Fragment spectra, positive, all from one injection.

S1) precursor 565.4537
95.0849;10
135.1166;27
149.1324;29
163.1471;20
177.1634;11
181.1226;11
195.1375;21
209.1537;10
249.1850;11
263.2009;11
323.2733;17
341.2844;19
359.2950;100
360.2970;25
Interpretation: Low-mass fragments fit 163.1471 C12H19+, 149.1324 C11H17+, 135.1166 C10H15+, 95.0849 C7H11+. Eluted at 7.4 min.

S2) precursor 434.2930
81.0696;15 C6H9+
119.0853;10 C9H11+
120.0114;12 C3H6NO2S+
123.0437;10
123.0799;14
135.1158;15 C10H15+
161.1308;14
179.0371;100 C6H11O4S+
196.0636;20 C6H14NO4S+
271.2036;14
313.2771;12
326.2686;28 C19H36NO3+ (loss of C3H8O2S)
327.2698;12
358.2421;21
Interpretation: Best ion formula, uncertain: C22H44NO5S+. Eluted at 7.5 min.
Ranked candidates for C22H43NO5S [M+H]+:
CCCCCCCCCCCCCCCC(=O)NC(CSCC(O)CO)C(=O)O, p=0.39
CCCCCCCCCCCCCCCC(=O)NC(CSC(C)C(O)O)C(=O)O, p=0.12
something else, p=0.49

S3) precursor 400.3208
95.0856;48 C7H11+
107.0850;57 C8H11+
109.1003;49 C8H13+
121.1009;62
123.1166;28 C9H15+
133.1016;30 C10H13+
135.1161;100 C10H15+
147.1169;30 C11H15+
149.1316;82 C11H17+
159.1173;29 C12H15+
163.1476;57 C12H19+
203.1785;27 C15H23+ (loss of C11H19NO2)
323.2732;69 C24H35+ (loss of C2H7NO2)
359.2946;54 C24H39O2+ (loss of C2H3N)
Interpretation: The ion is C26H42NO2+. Class: Steroids and steroid derivatives. A better scan would help confirm this. Eluted at 7.5 min.

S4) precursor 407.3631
86.0960;25 C5H12N+
119.0857;6 C9H11+
123.0802;11
128.1056;50
129.1069;6
137.0953;6 C9H13O+
145.1328;100 C7H17N2O+
146.1362;12
163.0736;6
175.0309;6
193.0835;8
237.1105;7
365.3535;8
405.2223;9
Interpretation: C25H47N2O2+; most likely C25H46N2O2 as [M+H]+. No structure assigned. Eluted at 7.8 min.

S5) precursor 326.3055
62.0597;18 C2H8NO+
69.0701;20 C5H9+
81.0699;37 C6H9+
83.0849;35 C6H11+
93.0694;37 C7H9+
95.0852;57 C7H11+
97.0653;17 C6H9O+
97.1008;33 C7H13+
107.0849;24 C8H11+
109.1013;32 C8H13+
121.1009;40
135.1166;30 C10H15+ (loss of C10H25NO2)
308.2951;100 C20H38NO+ (loss of H2O)
309.2805;68
Interpretation: A weak lead: NAE 18:1, C20H39NO2, [M+H]+. Eluted at 8.1 min.

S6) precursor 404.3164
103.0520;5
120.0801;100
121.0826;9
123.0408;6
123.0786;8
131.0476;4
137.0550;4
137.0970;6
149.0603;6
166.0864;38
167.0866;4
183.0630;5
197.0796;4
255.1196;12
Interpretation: Ranked ion formulas (unconfirmed): C25H42NO3+ 0.77. The first would be C25H41NO3 as [M+H]+. If C25H42NO3+: fragment formulas: 166.0864 C9H12NO2+, 149.0603 C9H9O2+, 120.0801 C8H10N+. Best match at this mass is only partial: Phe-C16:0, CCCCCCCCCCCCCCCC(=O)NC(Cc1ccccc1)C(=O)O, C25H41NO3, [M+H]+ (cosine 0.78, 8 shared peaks). Eluted at 8.7 min.

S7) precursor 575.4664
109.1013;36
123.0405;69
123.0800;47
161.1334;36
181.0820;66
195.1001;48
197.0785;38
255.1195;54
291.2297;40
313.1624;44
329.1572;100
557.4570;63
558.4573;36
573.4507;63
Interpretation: Low-mass fragments fit 109.1013 C8H13+. Eluted at 9.6 min.

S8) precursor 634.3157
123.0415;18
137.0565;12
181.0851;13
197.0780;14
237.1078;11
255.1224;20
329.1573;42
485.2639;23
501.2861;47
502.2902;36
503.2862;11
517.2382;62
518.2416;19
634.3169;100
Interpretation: Not annotated. Eluted at 9.9 min.

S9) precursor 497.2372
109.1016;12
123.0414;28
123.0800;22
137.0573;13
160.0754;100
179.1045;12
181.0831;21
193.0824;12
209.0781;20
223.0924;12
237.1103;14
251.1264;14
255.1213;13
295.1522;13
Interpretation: No confident match or formula. Eluted at 9.9 min.

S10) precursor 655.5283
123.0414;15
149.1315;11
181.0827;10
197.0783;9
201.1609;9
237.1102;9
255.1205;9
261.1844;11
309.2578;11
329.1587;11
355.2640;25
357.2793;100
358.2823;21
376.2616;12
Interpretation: Best ion formula, uncertain: C42H71O5+. Eluted at 10.0 min.

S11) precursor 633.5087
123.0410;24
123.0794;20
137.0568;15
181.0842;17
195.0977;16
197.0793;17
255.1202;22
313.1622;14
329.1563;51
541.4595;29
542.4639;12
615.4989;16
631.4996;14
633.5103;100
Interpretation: Best ion formula, uncertain: C39H69O6+. A better scan would help confirm this. Eluted at 10.0 min.

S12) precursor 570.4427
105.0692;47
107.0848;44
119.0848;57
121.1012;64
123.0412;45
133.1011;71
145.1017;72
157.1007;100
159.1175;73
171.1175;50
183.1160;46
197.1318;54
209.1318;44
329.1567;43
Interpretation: Low-mass fragments fit 157.1007 C12H13+, 133.1011 C10H13+, 119.0848 C9H11+, 107.0848 C8H11+, 105.0692 C8H9+. Eluted at 10.0 min.

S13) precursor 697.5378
123.0409;6
123.0786;3
137.0571;4
179.0676;3 C8H12NaO3+
209.0805;4
255.1207;5
295.1535;3 C16H23O5+
323.2541;9 C18H36NaO3+
329.1547;4
341.1569;3
353.1565;4
414.2996;3
553.5408;4
697.5369;100 C42H74NaO6+ (precursor)
Interpretation: Best ion formula, uncertain: C42H74NaO6+. This ion alone may not settle the call. Eluted at 10.2 min.

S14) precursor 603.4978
95.0850;49 C7H11+
109.1010;76 C8H13+
121.1009;40
123.0413;61
123.0801;60
137.0566;39
197.0765;42
209.0776;38
255.1214;43 C13H19O5+
329.1573;100
389.3408;39 C26H45O2+
585.4869;90 C38H65O4+ (loss of H2O)
586.4921;39
601.4823;40
Interpretation: Best ion formula, uncertain: C38H67O5+. Eluted at 10.4 min.

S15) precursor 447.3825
107.0842;8
109.1001;7 C8H13+
123.0790;8
135.0801;20 C9H11O+
137.0956;8 C9H13O+
139.0746;19 C8H11O2+
149.0957;7 C10H13O+
163.1104;7 C11H15O+
165.0906;100 C10H13O2+
166.0939;10
177.0905;7 C11H13O2+
181.0838;7
429.3722;19 C29H49O2+ (loss of H2O)
447.3815;7 C29H51O3+ (precursor)
Interpretation: C29H51O3+; most likely C29H50O3 as [M+H]+. No structure assigned. Class: Prenol lipids. Eluted at 10.6 min.
Ranked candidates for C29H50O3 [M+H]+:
Tocopherylquinone, CC1=C(C)C(=O)C(CCC(C)(O)CCCC(C)CCCC(C)CCCC(C)C)=C(C)C1=O, p=0.50
CC1=C(C)C(=O)C2(CCC(C)CCCC(C)CCCC(C)CCCC(C)C)OC2(C)C1=O, p=0.06
CC1=C(C)C2=C(CCC(C)(CCCC(C)CCCC(C)CCCC(C)C)O2)C(C)(O)C1=O, p=0.06
Cc1c(O)c(C)c2c(c1CO)OC(C)(CCCC(C)CCCC(C)CCCC(C)C)CC2, p=0.05
CC1=C(C)C(C)(O)C(=O)C2=C1OC(C)(CCCC(C)CCCC(C)CCCC(C)C)CC2, p=0.04
something else, p=0.29

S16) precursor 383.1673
97.0643;66 C6H9O+
109.0641;100 C7H9O+
109.1012;65 C8H13+
123.0421;39
123.0797;69
123.1165;26 C9H15+
124.0855;38
125.0938;23 C6H14NaO+
135.1169;35 C10H15+
137.0956;46 C9H13O+
139.0758;35 C8H11O2+
179.1054;27 C11H15O2+
209.0780;25
255.1233;35
Interpretation: C17H28NaO8+; most likely C17H28O8 as [M+Na]+. No structure assigned. A better scan would help confirm this. Eluted at 10.8 min.

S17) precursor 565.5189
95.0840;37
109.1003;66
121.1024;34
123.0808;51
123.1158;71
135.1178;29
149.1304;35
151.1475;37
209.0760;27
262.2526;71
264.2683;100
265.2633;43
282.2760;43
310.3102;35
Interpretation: Best ion formula, uncertain: C36H69O4+. Eluted at 10.9 min.

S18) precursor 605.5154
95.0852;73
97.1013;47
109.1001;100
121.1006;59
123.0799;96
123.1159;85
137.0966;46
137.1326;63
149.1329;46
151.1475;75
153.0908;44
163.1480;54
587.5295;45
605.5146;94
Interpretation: Low-mass fragments fit 163.1480 C12H19+, 153.0908 C9H13O2+, 151.1475 C11H19+, 137.1326 C10H17+, 123.1159 C9H15+, 97.1013 C7H13+, 95.0852 C7H11+. Eluted at 10.9 min.

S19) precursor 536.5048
97.0636;8 C6H9O+
99.0434;8 C5H7O2+
109.1007;17 C8H13+
121.1012;11
123.0411;9
123.0798;15
123.1168;14 C9H15+
137.1322;8 C10H17+
151.1479;11 C11H19+
262.2529;100 C18H32N+
263.2570;19
264.2689;13 C18H34N+
280.2627;15 C18H34NO+
282.2797;20
Interpretation: A weak lead: Cer 34:2;O2, C34H65NO3, [M+H]+. Eluted at 10.9 min.

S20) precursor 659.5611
109.1012;12 C8H13+
135.1161;23 C10H15+
149.1328;29 C11H17+
163.1485;23 C12H19+
177.1633;14 C13H21+
195.1382;19 C12H19O2+
247.2417;23 C18H31+
249.1850;14 C16H25O2+
265.2525;37 C18H33O+
283.2625;30 C18H35O2+
323.2733;15 C24H35+
341.2833;15 C24H37O+
359.2942;100 C24H39O2+
360.2973;25
Interpretation: C42H75O5+; most likely C42H74O5 as [M+H]+. No structure assigned. Eluted at 11.0 min.
Ranked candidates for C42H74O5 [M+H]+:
CCCCCCC(O)CCCCCCCCCCC(=O)OC1CCC2(C)C(CCC3C2CCC2(C)C(C(C)CCC(=O)O)CCC32)C1 (in silico), p=0.11
CCCCCCC(O)CCCCCCCCCCC(=O)OC1CC2C(CCC3CCCCC32C)C2CCC(C(C)CCC(=O)O)C12C (in silico), p=0.08
something else, p=0.81

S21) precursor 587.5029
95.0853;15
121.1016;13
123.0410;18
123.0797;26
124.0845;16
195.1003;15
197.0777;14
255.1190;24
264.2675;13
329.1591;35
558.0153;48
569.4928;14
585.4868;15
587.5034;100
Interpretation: Best ion formula, uncertain: C38H67O4+. Eluted at 11.1 min.

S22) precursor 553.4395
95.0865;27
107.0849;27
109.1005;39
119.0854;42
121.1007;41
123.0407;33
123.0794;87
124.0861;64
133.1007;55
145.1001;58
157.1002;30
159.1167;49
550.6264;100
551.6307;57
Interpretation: Best ion formula, uncertain: C40H57O+. Eluted at 11.6 min.

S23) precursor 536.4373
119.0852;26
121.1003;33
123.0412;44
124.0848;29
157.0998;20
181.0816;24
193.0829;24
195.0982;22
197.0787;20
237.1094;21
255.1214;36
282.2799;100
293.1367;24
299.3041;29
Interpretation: Low-mass fragments fit 119.0852 C9H11+. Eluted at 12.2 min.

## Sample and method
Organism listed for the study: Homo sapiens
MS platform: maXis
Study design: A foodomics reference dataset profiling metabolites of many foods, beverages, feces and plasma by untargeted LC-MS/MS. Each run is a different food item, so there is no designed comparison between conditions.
Extract: ethanol
Method: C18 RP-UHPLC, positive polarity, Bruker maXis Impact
Study: CIAO C18-LC-MS/MS Positive Polarity
